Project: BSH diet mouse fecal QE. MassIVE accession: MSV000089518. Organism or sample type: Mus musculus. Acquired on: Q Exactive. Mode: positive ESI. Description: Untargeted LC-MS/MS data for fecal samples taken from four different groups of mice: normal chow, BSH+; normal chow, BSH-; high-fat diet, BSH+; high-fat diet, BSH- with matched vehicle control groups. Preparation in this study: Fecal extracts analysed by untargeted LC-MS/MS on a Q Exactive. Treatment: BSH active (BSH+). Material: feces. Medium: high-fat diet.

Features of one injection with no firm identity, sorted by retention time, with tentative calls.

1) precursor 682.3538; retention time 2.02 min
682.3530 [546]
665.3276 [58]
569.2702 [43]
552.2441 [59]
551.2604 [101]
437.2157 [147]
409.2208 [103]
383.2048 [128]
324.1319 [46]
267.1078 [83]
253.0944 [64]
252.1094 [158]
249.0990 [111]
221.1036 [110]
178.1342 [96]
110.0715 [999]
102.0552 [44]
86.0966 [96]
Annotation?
C29H48N9O10+; most likely C29H47N9O10 as [M+H]+. No structure assigned. Estimated probability 0.89.
Annotated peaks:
682.3530: C29H48N9O10+ precursor
665.3276: C29H45N8O10+
437.2157: C19H29N6O6+
409.2208: C18H29N6O5+
383.2048: C16H27N6O5+
267.1078: C10H19O8+
252.1094: C10H14N5O3+
249.0990: C11H13N4O3+
221.1036: C10H13N4O2+
178.1342: C10H16N3+
110.0715: C5H8N3+
102.0552: C4H8NO2+
86.0966: C5H12N+

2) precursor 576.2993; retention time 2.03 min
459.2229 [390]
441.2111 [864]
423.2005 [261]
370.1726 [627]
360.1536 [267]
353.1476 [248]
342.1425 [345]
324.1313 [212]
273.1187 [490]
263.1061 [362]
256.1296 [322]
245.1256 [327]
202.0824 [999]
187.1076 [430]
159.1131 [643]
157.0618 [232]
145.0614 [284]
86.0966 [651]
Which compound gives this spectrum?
By mass alone: 159.1131 C7H15N2O2+, 145.0614 C5H9N2O3+, 86.0966 C5H12N+.

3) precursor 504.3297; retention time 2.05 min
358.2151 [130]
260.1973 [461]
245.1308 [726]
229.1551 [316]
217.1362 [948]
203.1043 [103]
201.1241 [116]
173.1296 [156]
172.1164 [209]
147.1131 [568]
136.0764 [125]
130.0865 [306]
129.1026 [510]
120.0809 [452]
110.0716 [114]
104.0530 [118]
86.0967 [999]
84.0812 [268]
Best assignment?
By mass alone: 147.1131 C6H15N2O2+, 136.0764 C8H10NO+, 130.0865 C6H12NO2+, 129.1026 C6H13N2O+, 120.0809 C8H10N+, 110.0716 C5H8N3+, 86.0967 C5H12N+, 84.0812 C5H10N+. Often a marker: 120.0809 (phenylalanine immonium), 86.0967 (leucine or isoleucine immonium), 84.0812 (lysine or pipecolate immonium); isomers are possible.

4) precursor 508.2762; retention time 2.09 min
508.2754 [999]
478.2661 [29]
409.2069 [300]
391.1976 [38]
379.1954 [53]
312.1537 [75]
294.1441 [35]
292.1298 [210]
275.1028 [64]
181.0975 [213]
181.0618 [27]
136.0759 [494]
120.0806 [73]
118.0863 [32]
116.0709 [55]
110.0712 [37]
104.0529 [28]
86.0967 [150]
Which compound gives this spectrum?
C22H39N5NaO7+; most likely C22H39N5O7 as [M+Na]+. No structure assigned. This scan alone may not settle the call. Estimated probability 0.85.
Annotated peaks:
508.2754: C22H39N5NaO7+ precursor
478.2661: C21H37N5NaO6+
409.2069: C17H30N4NaO6+
391.1976: C19H27N4O5+
379.1954: C16H28N4NaO5+
312.1537: C12H23N3NaO5+
292.1298: C14H18N3O4+
275.1028: C14H15N2O4+
181.0975: C9H13N2O2+
136.0759: C8H10NO+
120.0806: C8H10N+
118.0863: C5H12NO2+
116.0709: C5H10NO2+
110.0712: C5H8N3+
86.0967: C5H12N+

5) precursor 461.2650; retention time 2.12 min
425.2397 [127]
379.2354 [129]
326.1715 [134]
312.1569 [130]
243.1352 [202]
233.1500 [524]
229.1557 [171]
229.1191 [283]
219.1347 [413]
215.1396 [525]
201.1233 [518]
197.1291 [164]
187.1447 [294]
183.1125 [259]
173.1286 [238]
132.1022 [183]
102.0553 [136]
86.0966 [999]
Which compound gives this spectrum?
Candidate ion formulas, none certain: C25H37N2O6+ (score 0.87, explains 93%). If right, neutral C25H36N2O6, [M+H]+. Under C25H37N2O6+: peaks explained: 243.1352 C11H19N2O4+, 233.1500 C10H21N2O4+, 229.1557 C11H21N2O3+, 229.1191 C10H17N2O4+, 219.1347 C9H19N2O4+, 215.1396 C10H19N2O3+, 201.1233 C9H17N2O3+, 197.1291 C10H17N2O2+, 187.1447 C9H19N2O2+, 183.1125 C9H15N2O2+, 173.1286 C8H17N2O2+, 132.1022 C6H14NO2+, 102.0553 C4H8NO2+, 86.0966 C5H12N+.

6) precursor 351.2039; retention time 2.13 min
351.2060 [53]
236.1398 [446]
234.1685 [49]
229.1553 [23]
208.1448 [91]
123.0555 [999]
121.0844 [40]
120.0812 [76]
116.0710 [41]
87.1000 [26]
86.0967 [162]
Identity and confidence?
C17H27N4O4+; most likely C17H26N4O4 as [M+H]+. No structure assigned. Estimated probability 0.78.
Annotated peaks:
351.2060: C17H27N4O4+ precursor
236.1398: C12H18N3O2+
208.1448: C11H18N3O+
123.0555: C6H7N2O+
120.0812: C8H10N+
116.0710: C5H10NO2+
86.0967: C5H12N+

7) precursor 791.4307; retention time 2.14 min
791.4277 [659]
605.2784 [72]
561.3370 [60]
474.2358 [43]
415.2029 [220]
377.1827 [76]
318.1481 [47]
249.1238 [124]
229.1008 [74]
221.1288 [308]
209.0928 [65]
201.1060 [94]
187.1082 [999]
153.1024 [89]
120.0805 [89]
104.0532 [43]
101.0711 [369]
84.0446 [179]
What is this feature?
By mass alone: 153.1024 C8H13N2O+, 120.0805 C8H10N+, 101.0711 C4H9N2O+, 84.0446 C4H6NO+. Often a marker: 84.0446 (glutamate or glutamine fragment); isomers are possible.

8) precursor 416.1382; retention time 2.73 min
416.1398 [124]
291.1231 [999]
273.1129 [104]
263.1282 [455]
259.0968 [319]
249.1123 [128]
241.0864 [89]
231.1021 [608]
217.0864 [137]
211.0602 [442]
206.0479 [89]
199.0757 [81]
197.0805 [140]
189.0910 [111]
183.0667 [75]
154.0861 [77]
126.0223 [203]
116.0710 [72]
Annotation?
C18H26NO8S+; most likely C18H25NO8S as [M+H]+. No structure assigned. Estimated probability 0.74.
Annotated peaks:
416.1398: C18H26NO8S+ precursor
291.1231: C16H19O5+
273.1129: C16H17O4+
263.1282: C15H19O4+
259.0968: C15H15O4+
249.1123: C14H17O4+
241.0864: C15H13O3+
231.1021: C14H15O3+
217.0864: C13H13O3+
211.0602: C10H11O5+
206.0479: C7H12NO4S+
199.0757: C13H11O2+
197.0805: C10H13O4+
189.0910: C12H13O2+
154.0861: C8H12NO2+
126.0223: C2H8NO3S+
116.0710: C5H10NO2+
Possible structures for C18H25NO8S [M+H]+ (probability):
COC1=C(OC)C(=O)C(CC=C(C)CCC(=O)NCCS(=O)(=O)O)=C(C)C1=O (in silico) 0.21
none of these 0.79

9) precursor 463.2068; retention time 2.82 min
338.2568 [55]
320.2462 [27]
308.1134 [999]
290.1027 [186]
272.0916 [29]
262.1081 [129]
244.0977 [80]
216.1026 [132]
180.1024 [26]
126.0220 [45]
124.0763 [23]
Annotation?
Ion formula probably C23H31N2O8+. Estimated probability 0.70.
Annotated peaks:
308.1134: C15H18NO6+
290.1027: C15H16NO5+
262.1081: C14H16NO4+
244.0977: C14H14NO3+
216.1026: C13H14NO2+

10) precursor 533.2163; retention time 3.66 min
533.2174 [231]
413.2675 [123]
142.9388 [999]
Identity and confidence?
Ion formula probably C26H42ClO5S2+. Estimated probability 0.66.
Annotated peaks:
533.2174: C26H42ClO5S2+ precursor
142.9388: C2H4ClOS2+

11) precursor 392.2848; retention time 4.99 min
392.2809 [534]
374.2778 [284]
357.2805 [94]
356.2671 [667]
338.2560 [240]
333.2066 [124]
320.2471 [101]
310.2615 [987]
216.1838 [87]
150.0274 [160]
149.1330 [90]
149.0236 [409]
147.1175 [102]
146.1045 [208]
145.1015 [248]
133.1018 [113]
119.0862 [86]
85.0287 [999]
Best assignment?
By mass alone: 149.1330 C11H17+, 147.1175 C11H15+, 145.1015 C11H13+, 133.1018 C10H13+, 119.0862 C9H11+, 85.0287 C4H5O2+.

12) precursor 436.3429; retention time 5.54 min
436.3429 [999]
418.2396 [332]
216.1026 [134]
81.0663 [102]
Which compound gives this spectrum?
Ion formula probably C26H46NO4+.

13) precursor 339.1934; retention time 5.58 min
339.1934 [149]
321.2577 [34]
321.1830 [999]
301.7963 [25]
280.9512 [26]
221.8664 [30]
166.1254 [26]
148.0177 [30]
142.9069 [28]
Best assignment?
[M+Na]+ of C20H28O3; best candidate, uncertain: CC(C)(O)c1ccc2c(c1)CCC1C(C)(C(=O)O)CCCC21C. Estimated probability 0.55.
Annotated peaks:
339.1934: C20H28NaO3+ precursor
321.1830: C20H26NaO2+
Possible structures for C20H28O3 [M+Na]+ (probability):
CC(C)(O)c1ccc2c(c1)CCC1C(C)(C(=O)O)CCCC21C 0.55
none of these 0.45

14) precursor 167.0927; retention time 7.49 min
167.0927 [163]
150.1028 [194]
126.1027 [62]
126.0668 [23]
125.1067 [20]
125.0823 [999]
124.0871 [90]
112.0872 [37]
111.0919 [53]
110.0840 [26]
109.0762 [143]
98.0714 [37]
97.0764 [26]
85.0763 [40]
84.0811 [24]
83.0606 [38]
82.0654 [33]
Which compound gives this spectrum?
C7H11N4O+; most likely C7H10N4O as [M+H]+. No structure assigned. Class: Organonitrogen compounds. Estimated probability 0.90.
Annotated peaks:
167.0927: C7H11N4O+ precursor
125.0823: C5H9N4+
124.0871: C6H10N3+
111.0919: C6H11N2+
109.0762: C6H9N2+
85.0763: C4H9N2+
Possible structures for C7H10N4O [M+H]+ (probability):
CC(=O)Nc1nc(C)nc(C)n1 (in silico) 0.09
CC(=O)Nc1nnc(C)c(C)n1 (in silico) 0.05
N-(4-amino-2-methylpyrimidin-5-yl)acetamide, CC(=O)Nc1cnc(C)nc1N 0.04
none of these 0.82
